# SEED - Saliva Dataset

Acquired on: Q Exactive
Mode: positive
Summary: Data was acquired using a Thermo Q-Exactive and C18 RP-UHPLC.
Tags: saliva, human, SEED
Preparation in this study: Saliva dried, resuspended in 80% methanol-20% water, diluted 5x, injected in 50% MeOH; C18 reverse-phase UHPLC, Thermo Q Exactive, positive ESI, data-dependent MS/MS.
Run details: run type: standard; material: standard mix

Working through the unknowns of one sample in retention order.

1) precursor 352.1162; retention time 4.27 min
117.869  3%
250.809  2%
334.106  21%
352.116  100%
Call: Ion formula probably C18H19NNaO5+.
Peak formulas, by exact mass: 352.116: C18H19NNaO5+ precursor; 334.106: C18H17NNaO4+ (loss of H2O)

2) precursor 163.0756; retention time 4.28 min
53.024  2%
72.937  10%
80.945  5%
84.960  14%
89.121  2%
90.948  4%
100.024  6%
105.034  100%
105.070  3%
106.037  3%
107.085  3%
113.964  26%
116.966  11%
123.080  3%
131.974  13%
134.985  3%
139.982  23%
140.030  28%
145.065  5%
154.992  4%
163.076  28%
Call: The ion is C10H11O2+.

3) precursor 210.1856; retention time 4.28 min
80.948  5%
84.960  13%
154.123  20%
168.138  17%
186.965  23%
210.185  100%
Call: Ion formula probably C13H24NO+. A better scan would help confirm this.

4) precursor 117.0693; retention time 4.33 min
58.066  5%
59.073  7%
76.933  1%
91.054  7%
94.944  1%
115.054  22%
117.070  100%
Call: The ion is C9H9+.

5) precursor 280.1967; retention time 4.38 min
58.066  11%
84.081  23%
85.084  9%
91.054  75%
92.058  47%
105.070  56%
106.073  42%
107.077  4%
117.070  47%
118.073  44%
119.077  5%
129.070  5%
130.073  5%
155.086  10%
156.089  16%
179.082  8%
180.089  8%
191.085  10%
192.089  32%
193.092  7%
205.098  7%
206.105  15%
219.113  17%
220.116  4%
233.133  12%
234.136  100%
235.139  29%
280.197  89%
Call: Unassigned.

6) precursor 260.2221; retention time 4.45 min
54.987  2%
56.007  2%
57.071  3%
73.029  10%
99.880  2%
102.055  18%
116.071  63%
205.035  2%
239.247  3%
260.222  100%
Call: Likely formula C14H29NO3 ([M+H]+, ion C14H30NO3+).
Peak formulas, by exact mass: 260.222: C14H30NO3+ precursor; 116.071: C5H10NO2+; 102.055: C4H8NO2+; 73.029: C3H5O2+; 57.071: C4H9+

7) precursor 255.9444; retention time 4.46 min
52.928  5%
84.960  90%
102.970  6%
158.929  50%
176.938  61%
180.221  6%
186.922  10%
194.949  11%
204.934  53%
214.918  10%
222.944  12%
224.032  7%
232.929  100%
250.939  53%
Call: Reads as inorganic or metal-containing ion.

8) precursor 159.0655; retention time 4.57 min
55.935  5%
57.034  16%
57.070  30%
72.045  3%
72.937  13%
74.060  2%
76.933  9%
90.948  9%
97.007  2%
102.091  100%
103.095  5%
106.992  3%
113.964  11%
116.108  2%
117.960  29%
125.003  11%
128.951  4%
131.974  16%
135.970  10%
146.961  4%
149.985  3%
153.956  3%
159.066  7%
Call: The ion is C7H11O4+. A better scan would help confirm this.
